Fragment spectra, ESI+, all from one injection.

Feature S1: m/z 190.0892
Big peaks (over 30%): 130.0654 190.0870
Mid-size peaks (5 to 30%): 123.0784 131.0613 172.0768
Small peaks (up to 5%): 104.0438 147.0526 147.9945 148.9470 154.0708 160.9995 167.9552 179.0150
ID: Ion formula probably C8H16NO2S+. A better scan would help confirm this. Much of the strong signal is not assigned to this ion. RT 3.3 min.

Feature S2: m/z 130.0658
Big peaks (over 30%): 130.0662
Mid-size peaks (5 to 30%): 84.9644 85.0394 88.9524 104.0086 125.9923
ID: Ion formula probably C9H8N+. A better scan would help confirm this. RT 3.4 min.

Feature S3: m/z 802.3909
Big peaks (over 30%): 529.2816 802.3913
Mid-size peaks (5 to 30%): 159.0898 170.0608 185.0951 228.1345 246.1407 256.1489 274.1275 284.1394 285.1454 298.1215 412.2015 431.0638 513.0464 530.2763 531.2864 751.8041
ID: Likely formula C40H51N9O9 ([M+H]+, ion C40H52N9O9+). A better scan would help confirm this. RT 3.5 min.
Annotated peaks: 170.0608 C11H8NO+; 228.1345 C10H18N3O3+; 284.1394 C16H18N3O2+; 802.3913 C40H52N9O9+ precursor

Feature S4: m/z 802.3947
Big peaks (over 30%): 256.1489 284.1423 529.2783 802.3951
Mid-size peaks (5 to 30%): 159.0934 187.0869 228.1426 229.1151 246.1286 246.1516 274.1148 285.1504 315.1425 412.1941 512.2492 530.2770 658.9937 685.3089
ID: Likely formula C40H51N9O9 ([M+H]+, ion C40H52N9O9+). A better scan would help confirm this. RT 3.5 min.
Annotated peaks: 187.0869 C11H11N2O+; 802.3951 C40H52N9O9+ precursor

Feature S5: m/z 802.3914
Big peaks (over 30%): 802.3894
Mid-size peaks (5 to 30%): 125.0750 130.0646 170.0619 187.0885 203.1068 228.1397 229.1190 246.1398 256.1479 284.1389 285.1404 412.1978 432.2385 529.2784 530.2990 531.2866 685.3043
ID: Likely formula C40H51N9O9 ([M+H]+, ion C40H52N9O9+). Class: Carboxylic acids and derivatives. A better scan would help confirm this. RT 3.5 min.
Possible structures for C40H51N9O9 [M+H]+ (probability): CC(C)C(NC(=O)C(CCC(N)=O)NC(=O)C(Cc1c[nH]c2ccccc12)NC(=O)C1CCCN1C(=O)C(Cc1c[nH]c2ccccc12)NC(=O)C(N)CO)C(=O)O (in silico): 0.14; none of these: 0.86
Annotated peaks: 130.0646 C9H8N+; 203.1068 C13H15O2+; 228.1397 C15H18NO+; 685.3043 C35H41N8O7+; 802.3894 C40H52N9O9+ precursor

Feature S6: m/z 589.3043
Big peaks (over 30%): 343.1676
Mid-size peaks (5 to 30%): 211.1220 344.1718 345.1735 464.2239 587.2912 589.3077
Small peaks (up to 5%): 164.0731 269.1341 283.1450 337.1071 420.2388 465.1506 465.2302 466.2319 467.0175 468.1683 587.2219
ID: [M+H]+ of C33H40N4O6; best candidate, uncertain: C=CC1=C(C)C(CC2=NC(=Cc3[nH]c(CC4NC(=O)C(C)=C4CC)c(C)c3CCC(=O)O)C(CCC(=O)O)=C2C)NC1=O. RT 3.5 min.
Possible structures for C33H40N4O6 [M+H]+ (probability): C=CC1=C(C)C(CC2=NC(=Cc3[nH]c(CC4NC(=O)C(C)=C4CC)c(C)c3CCC(=O)O)C(CCC(=O)O)=C2C)NC1=O: 0.57; none of these: 0.43
Annotated peaks: 211.1220 C14H15N2+; 464.2239 C31H30NO3+; 589.3077 C33H41N4O6+ precursor

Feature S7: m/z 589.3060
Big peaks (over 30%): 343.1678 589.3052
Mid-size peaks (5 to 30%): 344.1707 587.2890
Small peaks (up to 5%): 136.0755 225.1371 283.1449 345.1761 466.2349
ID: [M+H]+ of C33H40N4O6; best candidate, uncertain: C=CC1=C(C)C(CC2=NC(=Cc3[nH]c(CC4NC(=O)C(C)=C4CC)c(C)c3CCC(=O)O)C(CCC(=O)O)=C2C)NC1=O. RT 3.5 min.
Possible structures for C33H40N4O6 [M+H]+ (probability): C=CC1=C(C)C(CC2=NC(=Cc3[nH]c(CC4NC(=O)C(C)=C4CC)c(C)c3CCC(=O)O)C(CCC(=O)O)=C2C)NC1=O: 0.59; none of these: 0.41

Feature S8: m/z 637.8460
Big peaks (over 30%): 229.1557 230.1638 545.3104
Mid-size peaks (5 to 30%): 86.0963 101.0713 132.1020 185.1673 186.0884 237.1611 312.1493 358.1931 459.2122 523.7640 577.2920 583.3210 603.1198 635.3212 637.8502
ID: Fragments with one fitting formula: 101.0713 C4H9N2O+, 86.0963 C5H12N+. No confident formula. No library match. RT 3.5 min.

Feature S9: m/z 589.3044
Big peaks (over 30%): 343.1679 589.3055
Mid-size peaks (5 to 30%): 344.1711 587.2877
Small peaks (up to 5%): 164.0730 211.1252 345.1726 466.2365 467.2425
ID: [M+H]+ of C33H40N4O6; best candidate, uncertain: C=CC1=C(C)C(CC2=NC(=Cc3[nH]c(CC4NC(=O)C(C)=C4CC)c(C)c3CCC(=O)O)C(CCC(=O)O)=C2C)NC1=O. RT 3.6 min.
Possible structures for C33H40N4O6 [M+H]+ (probability): C=CC1=C(C)C(CC2=NC(=Cc3[nH]c(CC4NC(=O)C(C)=C4CC)c(C)c3CCC(=O)O)C(CCC(=O)O)=C2C)NC1=O: 0.59; none of these: 0.41

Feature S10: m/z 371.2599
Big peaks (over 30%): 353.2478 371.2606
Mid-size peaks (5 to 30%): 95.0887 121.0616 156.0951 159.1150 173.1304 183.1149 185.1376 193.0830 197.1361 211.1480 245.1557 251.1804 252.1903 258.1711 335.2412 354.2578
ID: Ion formula probably C24H35O3+. RT 3.6 min.

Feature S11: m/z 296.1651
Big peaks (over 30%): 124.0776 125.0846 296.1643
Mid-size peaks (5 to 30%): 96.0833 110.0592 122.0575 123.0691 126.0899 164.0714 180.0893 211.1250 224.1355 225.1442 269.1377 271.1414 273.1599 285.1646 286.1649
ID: Ion formula probably C19H22NO2+. A better scan would help confirm this. RT 3.6 min.

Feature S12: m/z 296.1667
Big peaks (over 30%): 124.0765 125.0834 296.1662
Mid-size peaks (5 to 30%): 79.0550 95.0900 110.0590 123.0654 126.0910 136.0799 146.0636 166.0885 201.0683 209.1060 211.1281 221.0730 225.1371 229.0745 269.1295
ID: Ion formula probably C19H22NO2+. A better scan would help confirm this. RT 3.6 min.
Annotated peaks: 79.0550 C6H7+; 110.0590 C6H8NO+; 124.0765 C7H10NO+; 126.0910 C7H12NO+; 296.1662 C19H22NO2+ precursor

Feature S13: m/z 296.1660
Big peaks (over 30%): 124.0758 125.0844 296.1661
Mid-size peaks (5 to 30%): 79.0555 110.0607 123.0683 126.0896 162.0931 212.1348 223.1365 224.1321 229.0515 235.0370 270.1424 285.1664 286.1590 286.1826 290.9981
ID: Ion formula probably C19H22NO2+. A better scan would help confirm this. RT 3.7 min.
Annotated peaks: 79.0555 C6H7+; 110.0607 C6H8NO+; 124.0758 C7H10NO+; 296.1661 C19H22NO2+ precursor

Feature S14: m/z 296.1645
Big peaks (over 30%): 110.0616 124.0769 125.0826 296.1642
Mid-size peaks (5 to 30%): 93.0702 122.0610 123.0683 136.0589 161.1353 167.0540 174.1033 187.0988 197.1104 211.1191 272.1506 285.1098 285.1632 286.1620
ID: Composition C19H22NO2+; not identified further. RT 3.7 min.

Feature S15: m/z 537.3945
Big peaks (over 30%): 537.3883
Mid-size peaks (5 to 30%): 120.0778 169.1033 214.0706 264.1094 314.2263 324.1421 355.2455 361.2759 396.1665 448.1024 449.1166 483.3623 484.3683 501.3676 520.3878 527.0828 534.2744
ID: Mass differences fit 3 H2O to 483.3623. No confident formula. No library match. RT 3.7 min.

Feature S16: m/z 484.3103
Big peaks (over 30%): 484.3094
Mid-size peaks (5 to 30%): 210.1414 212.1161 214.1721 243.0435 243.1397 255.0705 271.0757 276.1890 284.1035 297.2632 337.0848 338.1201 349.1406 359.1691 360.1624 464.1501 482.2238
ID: No confident formula. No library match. RT 3.7 min.

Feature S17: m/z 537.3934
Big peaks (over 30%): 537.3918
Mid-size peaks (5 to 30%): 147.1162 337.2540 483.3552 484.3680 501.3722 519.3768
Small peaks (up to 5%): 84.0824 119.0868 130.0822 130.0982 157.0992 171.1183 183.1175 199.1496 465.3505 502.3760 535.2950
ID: Ion formula probably C30H53N2O6+. RT 3.7 min.
Possible structures for C30H52N2O6 [M+H]+ (probability): Lys-CA, CC(CCC(=O)NC(CCCCN)C(=O)O)C1CCC2C3C(O)CC4CC(O)CCC4(C)C3CC(O)C12C: 0.15; none of these: 0.85
Annotated peaks: 119.0868 C9H11+; 147.1162 C11H15+; 171.1183 C13H15+; 183.1175 C14H15+; 199.1496 C15H19+; 465.3505 C30H45N2O2+ (loss of H8O4); 501.3722 C30H49N2O4+ (loss of 2 H2O); 519.3768 C30H51N2O5+ (loss of H2O); 537.3918 C30H53N2O6+ precursor

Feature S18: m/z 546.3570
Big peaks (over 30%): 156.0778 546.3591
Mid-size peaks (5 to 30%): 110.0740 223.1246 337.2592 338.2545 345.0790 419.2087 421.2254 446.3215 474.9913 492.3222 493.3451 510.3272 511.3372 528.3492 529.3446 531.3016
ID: Mass differences fit H2O to 528.3492, 3 H2O to 492.3222. No confident formula. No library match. RT 3.7 min.

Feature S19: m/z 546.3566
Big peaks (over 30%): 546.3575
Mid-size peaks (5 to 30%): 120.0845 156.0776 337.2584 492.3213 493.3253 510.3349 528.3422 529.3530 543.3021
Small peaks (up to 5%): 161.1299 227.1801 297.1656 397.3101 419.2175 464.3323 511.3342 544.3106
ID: Tentatively His-CA, CC(CCC(=O)NC(Cc1cnc[nH]1)C(=O)O)C1CCC2C3C(O)CC4CC(O)CCC4(C)C3CC(O)C12C or a related isomer (C30H47N3O6, [M+H]+). RT 3.7 min.
Possible structures for C30H47N3O6 [M+H]+ (probability): His-CA, CC(CCC(=O)NC(Cc1cnc[nH]1)C(=O)O)C1CCC2C3C(O)CC4CC(O)CCC4(C)C3CC(O)C12C: 0.22; CC(CCC(=O)c1ncc(CC(N)C(=O)O)[nH]1)C1CCC2C3C(O)CC4CC(O)CCC4(C)C3CC(O)C12C: 0.07; none of these: 0.71
Annotated peaks: 156.0776 C6H10N3O2+; 227.1801 C17H23+; 297.1656 C23H21+; 337.2584 C17H37O6+; 397.3101 C27H41O2+; 419.2175 C22H31N2O6+; 492.3213 C30H42N3O3+ (loss of 3 H2O); 493.3253 C27H45N2O6+ (loss of C3H3N); 510.3349 C30H44N3O4+ (loss of 2 H2O); 528.3422 C30H46N3O5+ (loss of H2O); 546.3575 C30H48N3O6+ precursor

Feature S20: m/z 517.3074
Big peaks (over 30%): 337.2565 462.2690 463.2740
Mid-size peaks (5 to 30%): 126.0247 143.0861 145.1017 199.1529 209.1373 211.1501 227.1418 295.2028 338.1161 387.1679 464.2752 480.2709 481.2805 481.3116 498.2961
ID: Likely formula C29H44N2O4S ([M+H]+, ion C29H45N2O4S+). A better scan would help confirm this. RT 3.8 min.
Possible structures for C29H44N2O4S [M+H]+ (probability): CC(CCC(=O)NN=Cc1cccs1)C1CCC2C3C(O)CC4CC(O)CCC4(C)C3CC(O)C12C: 0.25; none of these: 0.75
Annotated peaks: 143.0861 C11H11+; 145.1017 C11H13+; 199.1529 C12H23S+; 209.1373 C13H21S+; 211.1501 C13H23S+; 227.1418 C16H19O+; 337.2565 C21H37OS+; 462.2690 C26H40NO4S+ (loss of C3H5N)

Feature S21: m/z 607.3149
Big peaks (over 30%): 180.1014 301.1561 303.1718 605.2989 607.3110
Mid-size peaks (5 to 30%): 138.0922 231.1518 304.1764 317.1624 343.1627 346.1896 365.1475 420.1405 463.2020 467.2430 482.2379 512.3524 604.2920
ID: Ion formula probably C33H43N4O7+. A better scan would help confirm this. RT 3.8 min.
Annotated peaks: 138.0922 C8H12NO+; 180.1014 C10H14NO2+; 301.1561 C17H21N2O3+; 303.1718 C17H23N2O3+; 346.1896 C22H24N3O+; 463.2020 C30H27N2O3+; 467.2430 C28H35O6+; 607.3110 C33H43N4O7+ precursor

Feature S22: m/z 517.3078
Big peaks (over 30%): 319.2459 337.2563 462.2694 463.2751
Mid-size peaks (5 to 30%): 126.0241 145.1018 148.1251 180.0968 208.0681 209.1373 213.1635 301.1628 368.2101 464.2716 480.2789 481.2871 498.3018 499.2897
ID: Tentatively CC(CCC(=O)NN=Cc1cccs1)C1CCC2C3C(O)CC4CC(O)CCC4(C)C3CC(O)C12C or a related isomer (C29H44N2O4S, [M+H]+). RT 3.8 min.
Possible structures for C29H44N2O4S [M+H]+ (probability): CC(CCC(=O)NN=Cc1cccs1)C1CCC2C3C(O)CC4CC(O)CCC4(C)C3CC(O)C12C: 0.40; none of these: 0.60
Annotated peaks: 145.1018 C11H13+; 209.1373 C13H21S+; 213.1635 C16H21+; 301.1628 C19H25OS+; 319.2459 C21H35S+; 337.2563 C21H37OS+; 462.2694 C26H40NO4S+ (loss of C3H5N); 481.2871 C29H41N2O2S+ (loss of 2 H2O)

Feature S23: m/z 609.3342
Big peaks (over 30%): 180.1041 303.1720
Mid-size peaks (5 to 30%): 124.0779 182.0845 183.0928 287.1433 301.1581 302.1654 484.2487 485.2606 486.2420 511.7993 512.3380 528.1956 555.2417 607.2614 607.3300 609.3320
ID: Ion formula probably C33H45N4O7+. A better scan would help confirm this. RT 3.8 min.
Possible structures for C33H44N4O7 [M+H]+ (probability): CCC1=C(C)C(Cc2[nH]c(Cc3[nH]c(CC4NC(=O)C(C)=C4CCO)c(C)c3CCC(=O)O)c(CCC(=O)O)c2C)NC1=O: 0.12; none of these: 0.88
Annotated peaks: 183.0928 C12H11N2+; 287.1433 C21H19O+; 301.1581 C22H21O+; 302.1654 C20H20N3+; 303.1720 C17H23N2O3+; 484.2487 C31H34NO4+

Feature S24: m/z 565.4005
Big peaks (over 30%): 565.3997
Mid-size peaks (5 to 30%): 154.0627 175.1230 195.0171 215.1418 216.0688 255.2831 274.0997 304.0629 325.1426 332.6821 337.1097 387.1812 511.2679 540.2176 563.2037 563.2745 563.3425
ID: No confident formula. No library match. RT 3.8 min.

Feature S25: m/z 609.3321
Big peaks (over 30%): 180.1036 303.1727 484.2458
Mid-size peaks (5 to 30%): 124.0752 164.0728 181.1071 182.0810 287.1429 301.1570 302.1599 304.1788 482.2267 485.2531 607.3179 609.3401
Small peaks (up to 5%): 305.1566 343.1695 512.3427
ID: Ion formula probably C33H45N4O7+. RT 3.8 min.
Possible structures for C33H44N4O7 [M+H]+ (probability): CCC1=C(C)C(Cc2[nH]c(Cc3[nH]c(CC4NC(=O)C(C)=C4CCO)c(C)c3CCC(=O)O)c(CCC(=O)O)c2C)NC1=O: 0.19; none of these: 0.81
Annotated peaks: 124.0752 C7H10NO+; 182.0810 C9H12NO3+; 287.1429 C21H19O+; 343.1695 C24H23O2+; 482.2267 C26H32N3O6+; 485.2531 C28H37O7+

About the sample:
Organism or sample type: Homo sapiens
Instrument: impact
Sample metadata: clinical group: healthy; time: day 6; material: feces; method: C18 reverse phase, ESI positive, Maxis Impact HD; extract: ethanol-water (9:1)
Dataset: Malawi Legume Study
Accession: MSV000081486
